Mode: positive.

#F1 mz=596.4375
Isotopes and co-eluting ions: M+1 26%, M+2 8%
69.0707		55 C5H9+
83.0862		123 C6H11+
89.0603		616 C4H9O2+
93.0705		52 C7H9+
95.0861		107 C7H11+
96.9652		48
107.0707		48 C4H11O3+
107.0860		184 C8H11+
109.1015		111 C8H13+
121.1015		225
133.0862		573 C6H13O3+
135.1170		1000
149.1176		120 C7H17O3+
149.1325		102 C11H17+
177.1123		181 C8H17O4+
191.1796		240 C14H23+
195.1229		94 C8H19O5+
239.1491		107 C10H23O6+
283.1755		99 C12H27O7+
What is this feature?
Best ion formula, uncertain: C30H62NO10+. Observed at 990 s. CE 27.5.

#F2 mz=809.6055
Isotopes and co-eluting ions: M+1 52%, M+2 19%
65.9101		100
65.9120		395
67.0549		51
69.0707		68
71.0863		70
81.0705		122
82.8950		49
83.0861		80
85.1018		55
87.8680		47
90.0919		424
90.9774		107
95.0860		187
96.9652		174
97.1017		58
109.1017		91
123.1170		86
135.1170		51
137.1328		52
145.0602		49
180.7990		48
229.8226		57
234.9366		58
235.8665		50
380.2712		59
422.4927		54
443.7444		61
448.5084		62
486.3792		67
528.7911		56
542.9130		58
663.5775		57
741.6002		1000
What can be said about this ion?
Ion formula C49H86KO6+; adduct and structure open. Another ion of the same compound would help confirm this. Observed at 991 s. CE 27.5.

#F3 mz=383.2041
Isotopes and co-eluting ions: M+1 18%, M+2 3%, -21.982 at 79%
57.0707		8 C4H9+ (*CCCC)
71.0862		10 C5H11+
81.0705		14 C6H9+
85.1017		9 C6H13+
95.0860		12 C7H11+
96.9642		27
207.0630		11 C9H12NaO4+
225.0737		8 C9H14NaO5+
267.1206		71 C12H20NaO5+
281.1363		41 C13H22NaO5+
327.1417		172 C14H24NaO7+
383.2044		1000 C18H32NaO7+ (precursor)
Best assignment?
[M+Na]+ of C18H32O7, probably Tributyl citrate, CCCCOC(=O)CC(O)(CC(=O)OCCCC)C(=O)OCCCC. Observed at 991 s. CE 27.5.
Structure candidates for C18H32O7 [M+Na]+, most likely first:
- Tributyl citrate, CCCCOC(=O)CC(O)(CC(=O)OCCCC)C(=O)OCCCC 0.89
- tris(2-methylpropyl) 2-hydroxypropane-1,2,3-tricarboxylate, CC(C)COC(=O)CC(O)(CC(=O)OCC(C)C)C(=O)OCC(C)C 0.06
- none of these 0.05

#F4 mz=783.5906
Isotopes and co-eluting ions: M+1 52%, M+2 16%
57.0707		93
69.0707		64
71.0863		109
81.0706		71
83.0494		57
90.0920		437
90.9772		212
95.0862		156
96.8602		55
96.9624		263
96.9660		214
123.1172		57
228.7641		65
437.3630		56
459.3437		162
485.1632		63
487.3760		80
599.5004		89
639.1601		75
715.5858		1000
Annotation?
Ion formula C47H84KO6+; adduct and structure open. Another ion of the same compound would help confirm this. Observed at 991 s. CE 27.5.

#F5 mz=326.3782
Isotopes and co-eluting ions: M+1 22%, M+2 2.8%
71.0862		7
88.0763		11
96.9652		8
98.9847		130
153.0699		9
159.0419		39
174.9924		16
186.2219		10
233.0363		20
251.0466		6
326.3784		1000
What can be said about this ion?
Best ion formula, uncertain: C22H48N+. Observed at 993 s. CE 27.5.

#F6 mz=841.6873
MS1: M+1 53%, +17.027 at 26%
67.0550		78 C5H7+
69.0706		60 C5H9+
71.0863		30 C5H11+
79.0550		29 C6H7+
81.0705		119 C6H9+
83.0862		54 C6H11+
85.1018		23 C6H13+
93.0704		42 C7H9+
95.0861		112 C7H11+
96.0895		23
97.1017		36 C7H13+
107.0860		42 C8H11+
109.1016		96 C8H13+
121.1015		74
123.1171		45 C9H15+
133.1015		19 C10H13+
135.1171		53
149.1328		24 C11H17+
209.1904		23 C14H25O+
261.2214		25 C18H29O+
265.1772		20
291.1941		17 C16H28NaO3+
293.2090		127 C16H30NaO3+
319.2246		214 C18H32NaO3+
321.2403		56 C18H34NaO3+
543.4412		44
544.4454		57
545.4564		40 C33H62NaO4+
546.4607		70
549.4895		19
559.4342		85 C33H60NaO5+
585.4495		211 C35H62NaO5+
598.4920		38
613.4808		156 C37H66NaO5+
641.5121		19 C39H70NaO5+
841.6895		1000 C51H94NaO7+ (precursor)
Annotation?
Best ion formula, uncertain: C51H94NaO7+. Observed at 993 s. CE 27.5.

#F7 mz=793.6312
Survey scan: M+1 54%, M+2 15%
57.0707		30 C4H9+
67.0550		53 C5H7+
69.0706		36 C5H9+
71.0863		32 C5H11+
81.0705		81 C6H9+
83.0862		47 C6H11+
85.1018		22 C6H13+
93.0705		33 C7H9+
95.0861		90 C7H11+
96.9643		20
97.1017		28 C7H13+
107.0860		31 C8H11+
109.1016		53 C8H13+
121.1015		49
123.1171		32 C9H15+
135.1171		64
489.3944		52
491.4100		63
493.4258		89
511.3764		72 C31H52NaO4+
513.3923		74 C31H54NaO4+
515.4078		94 C31H56NaO4+
517.4263		40
539.4077		60 C33H56NaO4+
543.4415		28
545.4573		29
565.4234		43 C35H58NaO4+
567.4390		29 C35H60NaO4+
571.4728		32
573.4888		18
593.4547		56 C37H62NaO4+
599.5038		34
601.5194		26
621.4855		38
623.5013		30 C39H68NaO4+
793.6323		1000 C49H86NaO6+ (precursor)
Identity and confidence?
Best ion formula, uncertain: C49H86NaO6+. Observed at 997 s. CE 27.5.

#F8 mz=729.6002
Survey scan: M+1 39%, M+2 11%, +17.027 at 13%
57.0708		62 C4H9+
67.0549		27 C5H7+
69.0706		54 C5H9+
71.0863		62 C5H11+
81.0670		40
81.0705		68 C6H9+
83.0861		56 C6H11+
85.1017		46 C6H13+
89.0602		54
95.0861		130 C7H11+
96.9640		73
97.1017		52 C7H13+
109.1016		70 C8H13+
111.1172		30 C8H15+
121.1016		38
133.0862		43
135.1171		97
136.1206		32
183.1750		38 C12H23O+
425.3637		73 C26H49O4+
439.3799		46 C27H51O4+
447.3439		44
453.3944		39
465.3955		30 C29H53O4+
475.3774		30 C28H52NaO4+
479.4111		28 C30H55O4+
493.4242		37 C29H58NaO4+
501.3919		34 C30H54NaO4+
507.4419		131
515.4080		26 C31H56NaO4+
521.4566		56 C31H62NaO4+
529.4236		124 C32H58NaO4+
535.4730		47
543.4396		56 C33H60NaO4+
557.4545		27 C34H62NaO4+
729.6010		1000 C44H82NaO6+ (precursor)
Which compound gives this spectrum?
Best ion formula, uncertain: C44H82NaO6+. Observed at 998 s. CE 27.5.

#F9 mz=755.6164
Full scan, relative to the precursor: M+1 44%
57.0707		71 C4H9+
67.0551		41 C5H7+
69.0707		41 C5H9+
71.0863		57 C5H11+
81.0705		86 C6H9+
83.0862		68 C6H11+
83.9577		39
85.1019		32 C6H13+
95.0860		116 C7H11+
96.9626		46
96.9660		29
97.1017		43 C7H13+
109.1016		60 C8H13+
111.1173		31 C8H15+
121.1015		45
123.1171		25 C9H15+
135.1171		43
137.1327		31 C10H17+
451.3790		68
453.3940		42 C26H54NaO4+
465.3958		35 C29H53O4+
473.3611		76 C28H50NaO4+
475.3773		34 C28H52NaO4+
479.4103		64
487.3772		37 C29H52NaO4+
491.4100		35
501.3915		54
507.4406		47 C30H60NaO4+
513.3918		46 C31H54NaO4+
529.4225		42
533.4565		41 C32H62NaO4+
547.4743		28 C35H63O4+
555.4362		42
561.4881		39
583.4715		36 C36H64NaO4+
755.6165		1000 C46H84NaO6+ (precursor)
Best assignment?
Likely formula C46H84O6 ([M+Na]+, ion C46H84NaO6+). Observed at 998 s. CE 27.5.

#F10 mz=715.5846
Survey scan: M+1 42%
57.0707		52 C4H9+
67.0550		37 C5H7+
69.0706		39 C5H9+
71.0499		28 C4H7O+
71.0863		81 C5H11+
81.0706		73 C6H9+
83.0862		48 C6H11+
85.1018		40 C6H13+
93.0704		15 C7H9+
95.0861		79 C7H11+
96.9641		33
97.1017		38 C7H13+
99.0811		18 C6H11O+
107.0859		17 C8H11+
109.1017		43 C8H13+
111.1173		22 C8H15+
121.1013		17
123.1171		30 C9H15+
135.1171		64
211.2061		15 C14H27O+
265.2527		19 C18H33O+
409.3317		82
411.3476		76
431.3139		68 C25H44NaO4+
433.3293		55 C25H46NaO4+
437.3634		139
459.3452		113 C27H48NaO4+
465.3947		67
487.3765		41 C29H52NaO4+
523.4730		87
545.4551		48 C33H62NaO4+
577.5205		26
599.5021		21 C37H68NaO4+
605.5516		81
627.5330		58 C39H72NaO4+
715.5854		1000 C43H80NaO6+ (precursor)
Annotation?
Likely formula C43H80O6 ([M+Na]+, ion C43H80NaO6+). Observed at 999 s. CE 27.5.

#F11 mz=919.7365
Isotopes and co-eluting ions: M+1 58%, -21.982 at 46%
67.0546		28 C5H7+
69.0702		19 C5H9+
81.0705		44 C6H9+
83.0857		26 C6H11+
91.0579		28
95.0860		49 C7H11+
96.9642		19
97.1017		20 C7H13+
107.0859		13 C8H11+
109.1016		27 C8H13+
121.1015		25
123.1173		13 C9H15+
135.1170		24
167.0556		56 C5H11O6+
209.1024		28 C8H17O6+
221.0844		30
225.0430		108
239.0951		167
265.2527		17 C18H33O+
281.1422		23
285.1006		18
295.1035		24
299.0619		76
313.1141		12
317.2090		118 C18H30NaO3+
319.2246		213 C18H32NaO3+
321.2402		36 C18H34NaO3+
339.2897		17 C21H39O3+
341.1086		12
601.5193		41 C37H70NaO4+
602.5219		29
603.5344		18 C37H72NaO4+
604.5382		19
637.4808		267 C39H66NaO5+
639.4963		166 C39H68NaO5+
919.7367		1000 C57H100NaO7+ (precursor)
What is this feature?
Best ion formula, uncertain: C57H100NaO7+. Observed at 999 s. CE 27.5.

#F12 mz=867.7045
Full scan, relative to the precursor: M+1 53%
67.0550		30 C5H7+
69.0706		25 C5H9+
71.0863		26 C5H11+
81.0705		41 C6H9+
83.0862		34 C6H11+
85.1018		21 C6H13+
95.0861		51 C7H11+
96.0896		9
97.1017		26 C7H13+
99.0811		16 C6H11O+
109.1016		36 C8H13+
111.1173		16 C8H15+
121.1015		16
123.1172		19 C9H15+
135.1171		25
265.2531		11 C18H33O+
291.1934		204 C16H28NaO3+
293.2089		34 C16H30NaO3+
317.2092		26 C18H30NaO3+
319.2247		138 C18H32NaO3+
321.2401		20
549.4884		30
550.4917		28
571.4703		9 C35H64NaO4+
575.5042		12
576.5068		16
577.5188		24 C35H70NaO4+
578.5226		16
585.4498		142 C35H62NaO5+
587.4642		24
611.4653		223 C37H64NaO5+
613.4807		43 C37H66NaO5+
639.4967		70 C39H68NaO5+
867.7056		1000 C53H96NaO7+ (precursor)
Identity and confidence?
Best ion formula, uncertain: C53H96NaO7+. Observed at 1000 s. CE 27.5.

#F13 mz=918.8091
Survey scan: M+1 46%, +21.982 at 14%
67.0550		384 C5H7+
69.0706		345 C5H9+
79.0548		116 C6H7+
81.0705		636 C6H9+
83.0862		480 C6H11+
91.0548		119 C7H7+
93.0705		146 C7H9+
95.0861		761 C7H11+
96.0895		98
97.1017		377 C7H13+
107.0860		202 C8H11+
109.1017		410 C8H13+
111.1174		159 C8H15+
121.1016		342
123.1172		241 C9H15+
133.1013		129 C10H13+
135.1171		365
137.1328		126 C10H17+
147.1170		118 C11H15+
149.1327		287 C11H17+
151.1483		97 C11H19+
161.1326		132 C12H17+
163.1483		129 C12H19+
175.1490		93 C13H19+
247.2426		107 C18H31+
261.2218		148 C18H29O+
263.2374		174 C18H31O+
265.2530		226 C18H33O+
339.2896		330 C21H39O3+
601.5192		1000
602.5236		164
603.5347		626
604.5384		148
605.5424		129 C38H71NO4+•
618.5186		135
619.5261		206
Identity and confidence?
Best ion formula, uncertain: C57H108NO7+. Observed at 1001 s. CE 27.5.

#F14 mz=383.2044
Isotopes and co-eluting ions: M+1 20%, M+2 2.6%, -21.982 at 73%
57.0707		6 C4H9+ (*CCCC)
71.0862		14 C5H11+
81.0705		11 C6H9+
95.0860		13 C7H11+
96.9649		11
120.9874		9
207.0632		13 C9H12NaO4+
253.0687		8 C10H14NaO6+
267.1206		64 C12H20NaO5+
271.0795		9 C10H16NaO7+
281.1365		48 C13H22NaO5+
327.1417		158 C14H24NaO7+
383.2045		1000 C18H32NaO7+ (precursor)
What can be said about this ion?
[M+Na]+ of C18H32O7, probably Tributyl citrate, CCCCOC(=O)CC(O)(CC(=O)OCCCC)C(=O)OCCCC. Likely class: Carboxylic acids and derivatives. Observed at 1002 s. CE 27.5.
Structure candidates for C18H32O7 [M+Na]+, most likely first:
- Tributyl citrate, CCCCOC(=O)CC(O)(CC(=O)OCCCC)C(=O)OCCCC 0.89
- tris(2-methylpropyl) 2-hydroxypropane-1,2,3-tricarboxylate, CC(C)COC(=O)CC(O)(CC(=O)OCC(C)C)C(=O)OCC(C)C 0.06
- none of these 0.05

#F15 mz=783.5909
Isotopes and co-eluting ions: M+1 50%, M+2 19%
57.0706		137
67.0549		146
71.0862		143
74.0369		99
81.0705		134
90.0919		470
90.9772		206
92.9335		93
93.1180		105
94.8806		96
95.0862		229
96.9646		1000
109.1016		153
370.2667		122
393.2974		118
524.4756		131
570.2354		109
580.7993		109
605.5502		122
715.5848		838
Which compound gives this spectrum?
Ion formula C47H84KO6+; adduct and structure open. Another ion of the same compound would help confirm this. Observed at 1003 s. CE 27.5.

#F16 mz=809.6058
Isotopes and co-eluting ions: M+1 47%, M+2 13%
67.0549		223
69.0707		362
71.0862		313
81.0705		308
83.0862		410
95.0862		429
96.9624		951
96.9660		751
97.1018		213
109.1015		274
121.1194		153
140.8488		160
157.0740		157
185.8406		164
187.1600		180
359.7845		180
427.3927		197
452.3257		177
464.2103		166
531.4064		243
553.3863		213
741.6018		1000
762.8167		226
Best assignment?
Ion formula C49H86KO6+; adduct and structure open. Another ion of the same compound would help confirm this. Observed at 1004 s. CE 27.5.

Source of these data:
Species: Homo sapiens
MS platform: Thermo Q Exactive Orbitrap
Run details: clinical group: healthy; material: adipose tissue; extract: hexane phase (neutral lipids); chromatography: Reversed phase; Thermo Accucore C18 (150 x 2.1mm,2.6um); sample source: Abdominal WAT; extraction phase: HEX
Title: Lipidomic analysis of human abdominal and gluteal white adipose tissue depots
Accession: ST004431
